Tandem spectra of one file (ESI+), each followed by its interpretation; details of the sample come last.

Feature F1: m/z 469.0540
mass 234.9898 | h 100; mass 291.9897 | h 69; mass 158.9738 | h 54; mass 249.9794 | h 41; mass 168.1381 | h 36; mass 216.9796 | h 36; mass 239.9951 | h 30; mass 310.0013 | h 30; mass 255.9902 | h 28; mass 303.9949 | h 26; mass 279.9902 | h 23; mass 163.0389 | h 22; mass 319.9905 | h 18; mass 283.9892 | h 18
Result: Likely metal adduct ion. Confidence 0.52. It comes off at 1.8 min.

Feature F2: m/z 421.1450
mass 224.0552 | h 100 | ion C10H10NO5+; mass 196.0603 | h 69 | ion C9H10NO4+; mass 242.0656 | h 17 | ion C10H12NO6+; mass 225.0588 | h 16; mass 181.0368 | h 14 | ion C8H7NO4+•; mass 197.0637 | h 8; mass 153.0543 | h 7 | ion C8H9O3+; mass 137.0471 | h 6; mass 243.0690 | h 3; mass 179.0575 | h 2; mass 168.0654 | h 2; mass 164.0339 | h 2; mass 85.0289 | h 2
Result: Likely COc1ccc2c(c1OC)OC(OC1OC(CO)C(O)C(O)C1O)C(=O)N2O or a close isomer (C16H21NO11, [M+NH4]+). Class: Organooxygen compounds. Confidence 0.72. It comes off at 2.0 min.
Structure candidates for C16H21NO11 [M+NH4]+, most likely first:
  0.72 COc1ccc2c(c1OC)OC(OC1OC(CO)C(O)C(O)C1O)C(=O)N2O
  0.28 not listed

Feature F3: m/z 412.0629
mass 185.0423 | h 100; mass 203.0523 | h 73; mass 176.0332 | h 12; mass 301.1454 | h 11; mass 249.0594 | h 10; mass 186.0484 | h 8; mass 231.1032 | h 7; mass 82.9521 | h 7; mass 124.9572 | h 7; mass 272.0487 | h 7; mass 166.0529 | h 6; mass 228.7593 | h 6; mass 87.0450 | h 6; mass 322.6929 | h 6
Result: Tentative composition C15H19KNO10+. This ion alone may not settle the call. It comes off at 1.9 min.

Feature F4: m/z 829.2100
mass 426.1005 | h 100; mass 185.0420 | h 52 | ion C6H10NaO5+; mass 231.0476 | h 28; mass 427.1031 | h 22; mass 191.0554 | h 12 | ion C7H11O6+; mass 203.0525 | h 12; mass 428.0023 | h 4; mass 186.0485 | h 4; mass 426.0193 | h 3; mass 266.9866 | h 3; mass 232.0546 | h 3; mass 246.0414 | h 3
Result: Tentative composition C32H42N2NaO22+. Class: Organooxygen compounds. Confidence 0.54. It comes off at 2.0 min.

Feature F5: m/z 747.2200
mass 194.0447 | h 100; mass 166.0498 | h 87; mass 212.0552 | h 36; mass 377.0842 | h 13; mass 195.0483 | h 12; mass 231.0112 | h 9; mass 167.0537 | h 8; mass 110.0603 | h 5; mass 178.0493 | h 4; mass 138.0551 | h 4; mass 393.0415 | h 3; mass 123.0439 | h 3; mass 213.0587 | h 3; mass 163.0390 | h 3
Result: Tentative formulas, best first: C29H39N4O19+ (score 0.09, explains 98%). It comes off at 1.7 min.

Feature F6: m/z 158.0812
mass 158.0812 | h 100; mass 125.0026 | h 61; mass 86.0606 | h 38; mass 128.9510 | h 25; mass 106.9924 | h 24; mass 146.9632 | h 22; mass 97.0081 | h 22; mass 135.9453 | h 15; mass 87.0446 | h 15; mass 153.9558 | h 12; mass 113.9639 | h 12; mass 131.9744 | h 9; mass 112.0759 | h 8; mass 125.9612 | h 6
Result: Ion formula C7H12NO3+; adduct and structure open. This ion alone may not settle the call. Some main peaks are unassigned, so the spectrum may be mixed. It comes off at 1.9 min.

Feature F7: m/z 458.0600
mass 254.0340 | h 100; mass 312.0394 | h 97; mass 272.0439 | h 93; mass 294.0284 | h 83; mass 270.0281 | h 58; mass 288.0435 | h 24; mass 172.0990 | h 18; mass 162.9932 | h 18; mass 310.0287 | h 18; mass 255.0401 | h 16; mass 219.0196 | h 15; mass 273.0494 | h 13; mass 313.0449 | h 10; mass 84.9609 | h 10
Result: No confident match or formula. It comes off at 1.9 min.

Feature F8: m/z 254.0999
mass 172.0968 | h 100 | ion C8H14NO3+ loss of C2H3NaO2; mass 87.0446 | h 57 | ion C4H7O2+; mass 186.1128 | h 14 | ion C9H16NO3+ loss of CHNaO2; mass 173.1007 | h 10; mass 101.0601 | h 10 | ion C5H9O2+; mass 194.0818 | h 7 | ion C10H12NO3+ loss of H5NaO2; mass 208.0637 | h 5; mass 213.9254 | h 5; mass 166.0514 | h 3; mass 86.0613 | h 2; mass 186.9935 | h 2; mass 169.0368 | h 2; mass 232.9304 | h 2
Result: Tentatively 2-[acetyl(2-acetyloxyethyl)amino]ethyl acetate, CC(=O)OCCN(CCOC(C)=O)C(C)=O (C10H17NO5, [M+Na]+). Class: Carboxylic acids and derivatives. Confidence 0.64. It comes off at 1.5 min.
Structure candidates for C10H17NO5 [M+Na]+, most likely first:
  0.64 2-[acetyl(2-acetyloxyethyl)amino]ethyl acetate, CC(=O)OCCN(CCOC(C)=O)C(C)=O
  0.36 not listed

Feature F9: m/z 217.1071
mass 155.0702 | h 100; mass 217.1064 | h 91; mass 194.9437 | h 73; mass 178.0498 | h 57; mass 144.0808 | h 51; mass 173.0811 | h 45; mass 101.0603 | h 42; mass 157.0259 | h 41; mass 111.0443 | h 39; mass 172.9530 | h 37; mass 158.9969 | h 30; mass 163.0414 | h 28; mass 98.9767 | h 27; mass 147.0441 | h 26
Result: Tentative composition C10H17O5+. Some main peaks are unassigned, so the spectrum may be mixed. It comes off at 1.5 min.

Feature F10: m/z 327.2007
mass 89.0602 | h 100 | ion C4H9O2+ (*CCOCCO); mass 133.0860 | h 62 | ion C6H13O3+ (*CCOCCOCCO); mass 177.1147 | h 12; mass 150.9930 | h 7; mass 283.1777 | h 6; mass 134.0908 | h 6; mass 90.0643 | h 3; mass 283.0001 | h 3; mass 87.0452 | h 3; mass 264.9895 | h 2; mass 245.1559 | h 2
Result: [M+H]+ of C14H30O8, probably heptaethylene glycol, OCCOCCOCCOCCOCCOCCOCCO. Class: Organooxygen compounds. This scan alone may not settle the call. Confidence 0.78. It comes off at 1.9 min.
Structure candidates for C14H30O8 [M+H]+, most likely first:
  0.78 heptaethylene glycol, OCCOCCOCCOCCOCCOCCOCCO
  0.22 not listed

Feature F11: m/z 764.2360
mass 194.0448 | h 100 | ion C9H8NO4+; mass 166.0499 | h 86 | ion C8H8NO3+; mass 212.0553 | h 68 | ion C9H10NO5+; mass 195.0482 | h 11; mass 167.0534 | h 8; mass 213.0586 | h 7; mass 138.0548 | h 4; mass 85.0290 | h 3; mass 110.0603 | h 3; mass 123.0441 | h 3
Result: Likely DIMBOA + O-Hex, COc1ccc2c(c1)OC(OC1OC(CO)C(O)C(O)C1O)C(=O)N2O or a close isomer (C15H19NO10, [2M+NH4]+). Class: Organooxygen compounds. This ion alone may not settle the call. Confidence 0.81. It comes off at 2.0 min.

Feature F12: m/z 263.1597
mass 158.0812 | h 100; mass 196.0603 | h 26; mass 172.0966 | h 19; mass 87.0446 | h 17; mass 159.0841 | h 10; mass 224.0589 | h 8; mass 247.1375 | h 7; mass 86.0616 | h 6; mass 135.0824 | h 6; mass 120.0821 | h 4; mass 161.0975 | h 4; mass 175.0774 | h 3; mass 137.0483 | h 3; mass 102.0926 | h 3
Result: Mass differences fit C3H9NO2 to 172.0966. Fragments with one fitting formula: 87.0446 C4H7O2+. Tentative formulas, best first: C11H23N2O5+ (score 0.25, explains 39%). It comes off at 1.9 min.

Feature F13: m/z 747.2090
mass 194.0447 | h 100 | ion C9H8NO4+; mass 166.0498 | h 89 | ion C8H8NO3+; mass 212.0552 | h 36 | ion C9H10NO5+; mass 195.0482 | h 11; mass 167.0533 | h 8; mass 110.0603 | h 5 | ion C6H8NO+; mass 138.0549 | h 4 | ion C7H8NO2+; mass 213.0585 | h 4; mass 123.0442 | h 3; mass 95.0495 | h 3; mass 122.0601 | h 2
Result: Tentative composition C30H39N2O20+. Class: Organooxygen compounds. Confidence 0.88. It comes off at 2.0 min.
Structure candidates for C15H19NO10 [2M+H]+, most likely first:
  0.30 DIMBOA + O-Hex, COc1ccc2c(c1)OC(OC1OC(CO)C(O)C(O)C1O)C(=O)N2O
  0.70 not listed

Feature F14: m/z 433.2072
mass 155.0702 | h 100 | ion C8H11O3+; mass 433.2079 | h 38 | ion C20H33O10+ precursor; mass 173.0809 | h 21 | ion C8H13O4+; mass 111.0444 | h 16 | ion C6H7O2+; mass 217.1103 | h 11; mass 156.0738 | h 11; mass 389.1876 | h 7; mass 83.0505 | h 6; mass 129.0561 | h 3; mass 127.0768 | h 2; mass 163.0411 | h 2
Result: Tentatively Lactone G (AA-DEG), O=C1CCCCC(=O)OCCOCCO1 (C10H16O5, [2M+H]+). This ion alone may not settle the call. Confidence 0.58. It comes off at 1.4 min.

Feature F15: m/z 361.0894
mass 165.0546 | h 100 | ion C9H9O3+; mass 361.0894 | h 97 | ion C16H18NaO8+ precursor; mass 123.0442 | h 76 | ion C7H7O2+; mass 147.0441 | h 55 | ion C9H7O2+; mass 215.0528 | h 41 | ion C7H12NaO6+; mass 169.0283 | h 34; mass 85.0290 | h 29 | ion C4H5O2+; mass 197.0421 | h 18 | ion C7H10NaO5+; mass 127.0408 | h 14; mass 343.0854 | h 14; mass 145.0511 | h 13; mass 183.0673 | h 12; mass 164.0350 | h 8; mass 180.0883 | h 6
Result: [M+Na]+ of C16H18O8; a weak lead is 4-P-Coumaroylquinic acid, O=C(C=Cc1ccc(O)cc1)OC1C(O)CC(O)(C(=O)O)CC1O or something close to it. Class: Organooxygen compounds. Confidence 0.67. It comes off at 1.6 min.
Structure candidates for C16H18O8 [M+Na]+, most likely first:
  0.25 O=C(C=Cc1ccc(O)cc1)OC1CC(O)(C(=O)O)CC(O)C1O
  0.13 4-P-Coumaroylquinic acid, O=C(C=Cc1ccc(O)cc1)OC1C(O)CC(O)(C(=O)O)CC1O
  0.05 O=C(C=Cc1ccc(O)cc1)OC(=O)C1(O)CC(O)C(O)C(O)C1
  0.04 O=C(C=Cc1ccc(O)cc1)OC1(C(=O)O)CC(O)C(O)C(O)C1
  0.53 not listed

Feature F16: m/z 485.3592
mass 102.0918 | h 100 | ion C5H12NO+; mass 485.3584 | h 74 | ion C26H49N2O6+ precursor; mass 302.1970 | h 11 | ion C15H28NO5+; mass 123.1184 | h 8; mass 184.1720 | h 7; mass 84.0821 | h 6; mass 103.0960 | h 3; mass 128.1082 | h 3; mass 163.0403 | h 2
Result: Ion C26H49N2O6+, likely [M+H]+ of C26H48N2O6; structure open. This scan alone may not settle the call. Confidence 0.88. It comes off at 1.6 min.
Structure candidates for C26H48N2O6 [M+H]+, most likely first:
  0.40 CC1(C)CC(OC(=O)CCC(=O)OC2CC(C)(C)N(CCO)C(C)(C)C2)CC(C)(C)N1CCO
  0.04 CCON1C(C)(C)CC(OC(=O)CCC(=O)OC2CC(C)(C)N(OCC)C(C)(C)C2)CC1(C)C
  0.56 not listed

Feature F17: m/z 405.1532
mass 208.0604 | h 100 | ion C10H10NO4+; mass 226.0711 | h 14 | ion C10H12NO5+; mass 224.0552 | h 14 | ion C10H10NO5+; mass 209.0637 | h 14; mass 180.0654 | h 11 | ion C9H10NO3+; mass 196.0604 | h 11 | ion C9H10NO4+; mass 227.1276 | h 10 | ion C12H19O4+; mass 199.0365 | h 8; mass 178.0499 | h 7 | ion C9H8NO3+; mass 209.1171 | h 6 | ion C12H17O3+; mass 177.0546 | h 6 | ion C10H9O3+; mass 225.0589 | h 6; mass 191.1066 | h 5 | ion C12H15O2+; mass 85.0653 | h 4 | ion C5H9O+
Result: Tentative composition C16H25N2O10+. Confidence 0.57. It comes off at 2.0 min.
Structure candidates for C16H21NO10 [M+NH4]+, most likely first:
  0.38 COc1ccc2c(c1OC)OC(OC1OC(CO)C(O)C(O)C1O)C(=O)N2
  0.05 CON1C(=O)C(OC2OC(CO)C(O)C(O)C2O)Oc2cc(CO)ccc21
  0.57 not listed

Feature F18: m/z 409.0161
mass 163.0388 | h 100 | ion C9H7O3+; mass 248.0529 | h 57 | ion C9H12O8+•; mass 85.0297 | h 30; mass 166.0513 | h 25; mass 237.0094 | h 14; mass 97.0297 | h 13; mass 248.0320 | h 12 | ion C12H8O6+•; mass 127.0403 | h 9 | ion C6H7O3+; mass 300.0432 | h 8; mass 258.0318 | h 8; mass 196.0639 | h 8; mass 84.9608 | h 8; mass 164.0446 | h 8; mass 145.0308 | h 8
Result: Tentative composition C15H14KO11+. This ion alone may not settle the call. Confidence 0.54. It comes off at 1.7 min.

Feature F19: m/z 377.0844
mass 377.0840 | h 100 | ion C16H18NaO9+ precursor; mass 215.0524 | h 10 | ion C7H12NaO6+; mass 231.0109 | h 9 | ion C6H8NaO8+; mass 166.0498 | h 5; mass 147.0440 | h 5 | ion C9H7O2+; mass 163.0388 | h 5 | ion C9H7O3+; mass 359.0806 | h 4; mass 169.0282 | h 4; mass 197.0446 | h 4 | ion C9H9O5+; mass 185.0206 | h 3 | ion C9H6NaO3+; mass 168.0550 | h 3 | ion C10H9NaO+•; mass 196.0527 | h 3 | ion C13H8O2+•; mass 194.0476 | h 3; mass 167.0538 | h 2
Result: Likely Chlorogenic Acid, O=C(C=Cc1ccc(O)c(O)c1)OC1CC(O)(C(=O)O)CC(O)C1O or a close isomer (C16H18O9, [M+Na]+). Confidence 0.77. It comes off at 1.8 min.
Structure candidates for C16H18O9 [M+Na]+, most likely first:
  0.28 Chlorogenic Acid, O=C(C=Cc1ccc(O)c(O)c1)OC1CC(O)(C(=O)O)CC(O)C1O
  0.12 Cryptochlorogenic acid, O=C(C=Cc1ccc(O)c(O)c1)OC1C(O)CC(O)(C(=O)O)CC1O
  0.06 O=C(C=Cc1ccc(O)cc1)OC1C(O)C(O)CC(O)(C(=O)O)C1O
  0.04 1-Caffeoylquinic acid, O=C(C=Cc1ccc(O)c(O)c1)OC1(C(=O)O)CC(O)C(O)C(O)C1
  0.50 not listed

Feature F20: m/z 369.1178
mass 177.0546 | h 100 | ion C10H9O3+; mass 145.0284 | h 37 | ion C9H5O2+; mass 178.0579 | h 13; mass 163.0389 | h 8 | ion C9H7O3+; mass 146.0317 | h 4; mass 117.0337 | h 4 | ion C8H5O+
Result: Tentatively 3-O-Feruloylquinic acid, COc1cc(C=CC(=O)OC2CC(O)(C(=O)O)CC(O)C2O)ccc1O (C17H20O9, [M+H]+). Class: Organooxygen compounds. Confidence 0.69. It comes off at 1.8 min.
Structure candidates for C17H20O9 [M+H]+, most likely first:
  0.69 3-O-Feruloylquinic acid, COc1cc(C=CC(=O)OC2CC(O)(C(=O)O)CC(O)C2O)ccc1O
  0.08 COc1ccc(C=CC(=O)OC2CC(O)(C(=O)O)CC(O)C2O)cc1O
  0.04 4-Feruloylquinic acid, COc1cc(C=CC(=O)OC2C(O)CC(O)(C(=O)O)CC2O)ccc1O
  0.19 not listed

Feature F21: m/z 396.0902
mass 185.0420 | h 100 | ion C6H10NaO5+; mass 231.0474 | h 45 | ion C7H12NaO7+; mass 203.0525 | h 18 | ion C6H12NaO6+; mass 396.0901 | h 13 | ion C15H19NNaO10+ precursor; mass 186.0456 | h 9; mass 379.0867 | h 5; mass 232.0507 | h 4; mass 169.0469 | h 4; mass 161.0448 | h 3; mass 216.0266 | h 3; mass 132.0443 | h 2; mass 97.0265 | h 2
Result: Likely DIMBOA + O-Hex, COc1ccc2c(c1)OC(OC1OC(CO)C(O)C(O)C1O)C(=O)N2O or a close isomer (C15H19NO10, [M+Na]+). Confidence 0.86. It comes off at 2.0 min.
Structure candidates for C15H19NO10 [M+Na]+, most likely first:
  0.86 DIMBOA + O-Hex, COc1ccc2c(c1)OC(OC1OC(CO)C(O)C(O)C1O)C(=O)N2O
  0.14 not listed

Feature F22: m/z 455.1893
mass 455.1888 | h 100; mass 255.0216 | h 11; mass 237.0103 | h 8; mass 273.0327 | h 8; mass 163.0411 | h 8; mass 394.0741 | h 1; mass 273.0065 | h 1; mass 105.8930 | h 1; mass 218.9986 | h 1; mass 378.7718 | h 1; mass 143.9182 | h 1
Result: Ion formula C20H32NaO10+; adduct and structure open. This ion alone may not settle the call. It comes off at 1.6 min.

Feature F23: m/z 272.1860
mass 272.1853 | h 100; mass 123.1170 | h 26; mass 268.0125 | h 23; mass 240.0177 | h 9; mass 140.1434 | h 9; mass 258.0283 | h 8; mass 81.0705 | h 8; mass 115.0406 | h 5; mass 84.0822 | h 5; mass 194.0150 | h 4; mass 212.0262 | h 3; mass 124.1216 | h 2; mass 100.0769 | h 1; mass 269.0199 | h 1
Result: [M+H]+ of C14H25NO4; a weak lead is CC1(C)CC(OC(=O)CCCC(=O)O)CC(C)(C)N1 or something close to it. It comes off at 1.9 min.

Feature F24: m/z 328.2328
mass 283.1751 | h 100 | ion C12H27O7+ loss of C2H7N; mass 89.0603 | h 95 | ion C4H9O2+; mass 133.0860 | h 71 | ion C6H13O3+; mass 177.1121 | h 26 | ion C8H17O4+; mass 284.1790 | h 20; mass 150.9914 | h 15; mass 264.9867 | h 14; mass 283.0016 | h 10; mass 169.0045 | h 10; mass 328.2343 | h 6 | ion C14H34NO7+ precursor; mass 283.1473 | h 5; mass 134.0900 | h 4; mass 119.0029 | h 3; mass 132.9821 | h 3
Result: Tentatively CCOCCOCCOCCOCCOCCOCCO (C14H30O7, [M+NH4]+). Class: Organooxygen compounds. Confidence 0.60. It comes off at 1.6 min.
Structure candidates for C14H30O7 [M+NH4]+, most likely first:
  0.60 CCOCCOCCOCCOCCOCCOCCO
  0.40 not listed

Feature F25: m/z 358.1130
mass 178.0499 | h 100 | ion C9H8NO3+; mass 150.0550 | h 20 | ion C8H8NO2+; mass 179.0533 | h 11; mass 196.0605 | h 7 | ion C9H10NO4+
Result: Likely HMBOA + O-Hex, COc1ccc2c(c1)OC(OC1OC(CO)C(O)C(O)C1O)C(=O)N2 or a close isomer (C15H19NO9, [M+H]+). Confidence 0.75. It comes off at 2.0 min.
Structure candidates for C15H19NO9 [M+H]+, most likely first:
  0.75 HMBOA + O-Hex, COc1ccc2c(c1)OC(OC1OC(CO)C(O)C(O)C1O)C(=O)N2
  0.03 COc1ccc2c(c1)OC(C1OC(CO)C(O)C(O)C1O)C(=O)N2O
  0.22 not listed

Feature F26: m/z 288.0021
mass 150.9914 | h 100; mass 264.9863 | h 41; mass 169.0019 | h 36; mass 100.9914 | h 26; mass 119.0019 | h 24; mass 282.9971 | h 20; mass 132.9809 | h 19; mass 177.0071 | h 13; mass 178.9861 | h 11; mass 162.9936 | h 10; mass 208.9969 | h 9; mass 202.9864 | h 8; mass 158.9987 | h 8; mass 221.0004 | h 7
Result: Likely calcium adduct ion: CaC9H9N2O5Na+. Confidence 0.73. It comes off at 1.6 min.

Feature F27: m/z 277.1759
mass 172.0968 | h 100 | ion C8H14NO3+; mass 87.0447 | h 58 | ion C4H7O2+; mass 173.1027 | h 12; mass 158.0814 | h 8 | ion C7H12NO3+; mass 149.0766 | h 5; mass 149.0251 | h 5; mass 86.0615 | h 3; mass 88.0487 | h 3
Result: Tentative composition C12H25N2O5+. Confidence 0.90. It comes off at 1.5 min.

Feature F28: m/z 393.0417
mass 231.0110 | h 100 | ion C6H8NaO8+; mass 163.0389 | h 59 | ion C9H7O3+; mass 185.0209 | h 15 | ion C9H6NaO3+; mass 166.0498 | h 15; mass 232.0144 | h 9; mass 194.0448 | h 7; mass 195.0482 | h 7; mass 164.0423 | h 7; mass 167.0533 | h 7; mass 85.0289 | h 6 | ion C4H5O2+; mass 145.0284 | h 6 | ion C9H5O2+; mass 393.0428 | h 5 | ion C15H14NaO11+ precursor; mass 149.0233 | h 5 | ion C8H5O3+; mass 135.0440 | h 4 | ion C8H7O2+
Result: Tentatively 2-O-Caffeoylhydroxycitric acid, O=C(O)CC(O)(C(=O)O)C(OC(=O)C=Cc1ccc(O)c(O)c1)C(=O)O (C15H14O11, [M+Na]+). Confidence 0.56. It comes off at 1.7 min.
Structure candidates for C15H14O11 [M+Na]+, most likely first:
  0.56 2-O-Caffeoylhydroxycitric acid, O=C(O)CC(O)(C(=O)O)C(OC(=O)C=Cc1ccc(O)c(O)c1)C(=O)O
  0.44 not listed

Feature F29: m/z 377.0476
mass 231.0110 | h 100 | ion C6H8NaO8+; mass 147.0441 | h 92 | ion C9H7O2+; mass 169.0260 | h 53 | ion C9H6NaO2+; mass 179.0533 | h 18; mass 178.0499 | h 15; mass 166.0521 | h 14; mass 148.0494 | h 11; mass 119.0494 | h 9 | ion C8H7O+; mass 194.0451 | h 9; mass 232.0184 | h 8; mass 167.0532 | h 8; mass 168.0551 | h 6; mass 196.0531 | h 6; mass 377.0455 | h 6 | ion C15H14NaO10+ precursor
Result: Tentatively O=C(O)CC(O)(C(=O)O)C(OC(=O)C=Cc1ccc(O)cc1)C(=O)O (C15H14O10, [M+Na]+). Confidence 0.58. It comes off at 2.0 min.
Structure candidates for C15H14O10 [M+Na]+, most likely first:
  0.58 O=C(O)CC(O)(C(=O)O)C(OC(=O)C=Cc1ccc(O)cc1)C(=O)O
  0.42 not listed

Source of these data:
Sample origin: Zea mays
Instrument: Q-Exactive
Study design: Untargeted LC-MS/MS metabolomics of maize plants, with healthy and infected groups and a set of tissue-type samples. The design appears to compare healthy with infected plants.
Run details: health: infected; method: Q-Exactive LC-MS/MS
Data set: 3D-Maize I
Tags: Maize, Metabolomics, LC-MS/MS
MassIVE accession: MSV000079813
